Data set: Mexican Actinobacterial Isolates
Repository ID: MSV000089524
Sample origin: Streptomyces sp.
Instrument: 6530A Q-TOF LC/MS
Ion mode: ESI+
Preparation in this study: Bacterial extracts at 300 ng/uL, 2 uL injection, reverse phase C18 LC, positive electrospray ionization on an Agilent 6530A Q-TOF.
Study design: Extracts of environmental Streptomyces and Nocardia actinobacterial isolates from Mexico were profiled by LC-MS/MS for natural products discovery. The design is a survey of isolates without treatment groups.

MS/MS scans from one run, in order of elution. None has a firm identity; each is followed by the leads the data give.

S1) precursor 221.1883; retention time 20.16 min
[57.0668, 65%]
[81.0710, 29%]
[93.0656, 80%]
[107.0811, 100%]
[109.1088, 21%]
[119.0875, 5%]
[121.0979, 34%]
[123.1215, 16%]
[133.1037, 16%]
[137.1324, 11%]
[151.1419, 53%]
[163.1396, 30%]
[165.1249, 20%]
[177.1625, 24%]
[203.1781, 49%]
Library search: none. Formula: undetermined. Mass differences fit H2O to 203.1781, C4H8 to 165.1249.

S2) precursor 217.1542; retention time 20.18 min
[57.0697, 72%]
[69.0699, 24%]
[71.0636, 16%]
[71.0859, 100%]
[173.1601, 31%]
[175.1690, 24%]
Tentative composition C10H21N2O3+. A better scan would help confirm this. Confidence 0.71.
Peak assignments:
m/z 71.0859 C5H11+
m/z 69.0699 C5H9+
m/z 57.0697 C4H9+

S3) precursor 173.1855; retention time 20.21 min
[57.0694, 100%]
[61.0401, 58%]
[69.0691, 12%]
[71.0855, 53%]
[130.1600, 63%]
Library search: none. Formula: undetermined.

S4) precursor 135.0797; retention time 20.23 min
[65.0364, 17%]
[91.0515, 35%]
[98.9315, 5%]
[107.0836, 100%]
C9H11O+; most likely C9H10O as [M+H]+. No structure assigned. Confidence 0.82.
Possible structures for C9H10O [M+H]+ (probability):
2,4-Dimethylbenzaldehyde, Cc1ccc(C=O)c(C)c1: 23%
3,4-Dimethylbenzaldehyde, Cc1ccc(C=O)cc1C: 7%
3,5-Dimethylbenzaldehyde, Cc1cc(C)cc(C=O)c1: 4%
something else: 66%
Peak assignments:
m/z 107.0836 C8H11+

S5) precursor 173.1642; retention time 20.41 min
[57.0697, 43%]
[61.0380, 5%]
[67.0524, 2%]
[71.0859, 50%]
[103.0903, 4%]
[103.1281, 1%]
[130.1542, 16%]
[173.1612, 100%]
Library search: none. Formula: undetermined. By mass alone: 71.0859 C5H11+, 57.0697 C4H9+.

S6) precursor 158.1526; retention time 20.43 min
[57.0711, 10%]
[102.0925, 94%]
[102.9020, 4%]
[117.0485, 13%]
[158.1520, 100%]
Tentative composition C9H20NO+. Confidence 0.52.
Possible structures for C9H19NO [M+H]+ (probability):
N,N-dibutylformamide, CCCCN(C=O)CCCC: 29%
something else: 71%
Peak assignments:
m/z 158.1520 precursor
m/z 102.0925 C5H12NO+
m/z 57.0711 C4H9+

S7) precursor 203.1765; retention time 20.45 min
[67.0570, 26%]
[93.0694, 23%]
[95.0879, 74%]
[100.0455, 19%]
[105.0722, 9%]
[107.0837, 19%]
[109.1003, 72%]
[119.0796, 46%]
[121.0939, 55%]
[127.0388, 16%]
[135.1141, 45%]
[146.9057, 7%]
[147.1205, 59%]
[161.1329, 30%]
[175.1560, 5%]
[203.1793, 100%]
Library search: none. Formula: undetermined. Mass differences fit C5H8 to 135.1141.

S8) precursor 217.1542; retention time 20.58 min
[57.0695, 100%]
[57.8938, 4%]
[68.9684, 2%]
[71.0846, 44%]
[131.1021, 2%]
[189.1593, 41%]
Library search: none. Tentative formulas, best first: C10H21N2O3+ 0.55. Under C10H21N2O3+: fragment formulas: 189.1593 C9H21N2O2+, 71.0846 C5H11+, 57.0695 C4H9+. Mass differences fit CO to 189.1593.

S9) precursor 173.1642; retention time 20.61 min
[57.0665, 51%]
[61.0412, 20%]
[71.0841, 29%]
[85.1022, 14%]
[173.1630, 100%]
Tentative composition C9H21N2O+. Confidence 0.64.
Possible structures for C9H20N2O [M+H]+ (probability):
N,N'-Dibutylurea, CCCCNC(=O)NCCCC: 16%
octylurea, CCCCCCCCNC(N)=O: 5%
something else: 79%
Peak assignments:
m/z 173.1630 precursor
m/z 85.1022 C6H13+
m/z 71.0841 C5H11+

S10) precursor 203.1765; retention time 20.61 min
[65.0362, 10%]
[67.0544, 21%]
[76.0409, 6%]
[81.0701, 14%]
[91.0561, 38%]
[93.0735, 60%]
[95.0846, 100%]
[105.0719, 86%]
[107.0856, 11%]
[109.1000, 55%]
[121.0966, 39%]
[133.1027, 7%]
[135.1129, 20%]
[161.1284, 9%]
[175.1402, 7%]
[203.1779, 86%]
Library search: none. Formula: undetermined. Mass differences fit C5H8 to 135.1129. By mass alone: 76.0409 C2H6NO2+.

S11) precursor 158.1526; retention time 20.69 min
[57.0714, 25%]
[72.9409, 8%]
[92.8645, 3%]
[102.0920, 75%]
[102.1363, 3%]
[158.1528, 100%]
C9H20NO+; most likely C9H19NO as [M+H]+. No structure assigned. Confidence 0.71.
Possible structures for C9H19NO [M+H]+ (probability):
N,N-dibutylformamide, CCCCN(C=O)CCCC: 30%
N-tert-butyl-2,2-dimethylpropanamide, CC(C)(C)NC(=O)C(C)(C)C: 3%
something else: 67%
Peak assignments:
m/z 158.1528 precursor
m/z 102.0920 C5H12NO+
m/z 57.0714 C4H9+

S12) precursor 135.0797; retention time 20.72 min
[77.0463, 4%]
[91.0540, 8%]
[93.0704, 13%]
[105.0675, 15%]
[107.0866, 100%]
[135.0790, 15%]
C9H11O+; most likely C9H10O as [M+H]+. No structure assigned. Confidence 0.87.
Possible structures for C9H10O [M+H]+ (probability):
3,4-Dimethylbenzaldehyde, Cc1ccc(C=O)cc1C: 15%
2,4-Dimethylbenzaldehyde, Cc1ccc(C=O)c(C)c1: 7%
3,5-Dimethylbenzaldehyde, Cc1cc(C)cc(C=O)c1: 4%
something else: 74%
Peak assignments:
m/z 135.0790 precursor
m/z 107.0866 C8H11+
m/z 93.0704 C7H9+
m/z 91.0540 C7H7+

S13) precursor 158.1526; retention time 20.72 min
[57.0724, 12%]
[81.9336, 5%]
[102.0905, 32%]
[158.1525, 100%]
Tentative composition C9H20NO+. Confidence 0.66.
Possible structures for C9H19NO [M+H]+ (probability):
N-tert-butyl-2,2-dimethylpropanamide, CC(C)(C)NC(=O)C(C)(C)C: 16%
something else: 84%
Peak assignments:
m/z 158.1525 precursor
m/z 102.0905 C5H12NO+

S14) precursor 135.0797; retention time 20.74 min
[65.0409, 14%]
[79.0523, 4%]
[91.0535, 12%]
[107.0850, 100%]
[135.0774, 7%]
C9H11O+; most likely C9H10O as [M+H]+. No structure assigned. Confidence 0.82.
Possible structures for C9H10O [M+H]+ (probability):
2,4-Dimethylbenzaldehyde, Cc1ccc(C=O)c(C)c1: 23%
3,4-Dimethylbenzaldehyde, Cc1ccc(C=O)cc1C: 7%
3,5-Dimethylbenzaldehyde, Cc1cc(C)cc(C=O)c1: 4%
something else: 66%
Peak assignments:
m/z 107.0850 C8H11+
m/z 91.0535 C7H7+
m/z 79.0523 C6H7+

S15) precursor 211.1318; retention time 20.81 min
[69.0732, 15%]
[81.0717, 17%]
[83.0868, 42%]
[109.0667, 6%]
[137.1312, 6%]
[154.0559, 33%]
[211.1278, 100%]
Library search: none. Formula: undetermined. Mass differences fit C2H2O3 to 137.1312. By mass alone: 83.0868 C6H11+.

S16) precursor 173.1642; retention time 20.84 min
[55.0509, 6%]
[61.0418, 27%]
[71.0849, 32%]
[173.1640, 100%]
C9H21N2O+; most likely C9H20N2O as [M+H]+. No structure assigned.

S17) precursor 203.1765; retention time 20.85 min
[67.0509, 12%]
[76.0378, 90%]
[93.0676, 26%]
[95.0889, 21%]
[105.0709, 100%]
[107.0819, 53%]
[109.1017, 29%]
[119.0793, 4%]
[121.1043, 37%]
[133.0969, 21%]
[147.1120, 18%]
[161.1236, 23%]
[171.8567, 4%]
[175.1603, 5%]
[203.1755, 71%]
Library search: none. Tentative formulas, best first: C10H23N2O2+ 0.38. Mass differences fit C4H8 to 147.1120. By mass alone: 109.1017 C8H13+.

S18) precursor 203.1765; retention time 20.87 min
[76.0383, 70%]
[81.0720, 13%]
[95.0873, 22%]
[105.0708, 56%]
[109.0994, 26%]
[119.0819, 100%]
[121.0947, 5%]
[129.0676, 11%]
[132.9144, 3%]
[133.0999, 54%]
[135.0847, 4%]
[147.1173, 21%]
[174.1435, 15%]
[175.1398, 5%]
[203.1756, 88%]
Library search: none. Tentative formulas, best first: C10H23N2O2+ 0.19. By mass alone: 76.0383 C2H6NO2+.

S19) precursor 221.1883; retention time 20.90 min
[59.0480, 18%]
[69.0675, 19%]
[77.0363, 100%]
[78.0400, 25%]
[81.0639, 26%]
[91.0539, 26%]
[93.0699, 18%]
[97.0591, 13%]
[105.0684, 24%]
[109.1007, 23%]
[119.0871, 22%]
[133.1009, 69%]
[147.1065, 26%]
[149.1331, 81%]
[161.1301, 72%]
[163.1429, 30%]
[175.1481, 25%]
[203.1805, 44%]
Tentative composition C15H25O+. Confidence 0.87.
Peak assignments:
m/z 203.1805 C15H23+
m/z 175.1481 C13H19+
m/z 149.1331 C11H17+
m/z 133.1009 C10H13+
m/z 119.0871 C9H11+
m/z 109.1007 C8H13+
m/z 105.0684 C8H9+
m/z 93.0699 C7H9+
m/z 91.0539 C7H7+
m/z 59.0480 C3H7O+

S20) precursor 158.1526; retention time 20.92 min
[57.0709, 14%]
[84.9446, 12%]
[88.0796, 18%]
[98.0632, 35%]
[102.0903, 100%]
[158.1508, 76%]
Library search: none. Formula: undetermined. Mass differences fit C4H8 to 102.0903.

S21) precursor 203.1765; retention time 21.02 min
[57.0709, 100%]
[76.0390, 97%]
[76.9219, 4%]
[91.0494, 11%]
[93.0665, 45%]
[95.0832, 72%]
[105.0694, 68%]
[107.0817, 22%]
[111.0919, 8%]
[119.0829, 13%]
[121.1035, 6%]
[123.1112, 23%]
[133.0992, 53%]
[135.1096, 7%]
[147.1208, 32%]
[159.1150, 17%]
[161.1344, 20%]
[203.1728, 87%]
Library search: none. Formula: undetermined. By mass alone: 76.0390 C2H6NO2+, 57.0709 C4H9+.

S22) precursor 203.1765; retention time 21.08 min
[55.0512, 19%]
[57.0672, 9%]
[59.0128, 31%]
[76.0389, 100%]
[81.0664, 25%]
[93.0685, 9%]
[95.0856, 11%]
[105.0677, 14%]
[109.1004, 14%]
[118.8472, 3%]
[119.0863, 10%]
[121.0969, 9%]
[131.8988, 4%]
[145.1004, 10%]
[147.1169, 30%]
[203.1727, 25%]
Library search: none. Formula: undetermined. By mass alone: 76.0389 C2H6NO2+, 59.0128 C2H3O2+.

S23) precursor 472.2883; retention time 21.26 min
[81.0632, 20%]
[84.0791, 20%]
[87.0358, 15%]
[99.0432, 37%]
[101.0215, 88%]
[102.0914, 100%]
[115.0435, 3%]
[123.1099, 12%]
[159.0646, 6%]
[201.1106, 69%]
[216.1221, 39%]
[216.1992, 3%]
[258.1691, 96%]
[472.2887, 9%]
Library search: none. Tentative formulas, best first: C24H42NO8+ 0.24. By mass alone: 84.0791 C5H10N+.

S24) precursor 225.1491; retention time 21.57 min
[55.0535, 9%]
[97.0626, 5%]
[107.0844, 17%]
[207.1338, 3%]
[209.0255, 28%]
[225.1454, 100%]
Tentative composition C13H21O3+.

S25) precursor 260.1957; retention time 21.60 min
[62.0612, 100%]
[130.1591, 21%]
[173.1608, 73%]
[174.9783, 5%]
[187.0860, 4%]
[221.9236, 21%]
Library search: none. Formula: undetermined. By mass alone: 130.1591 C8H20N+, 62.0612 C2H8NO+.
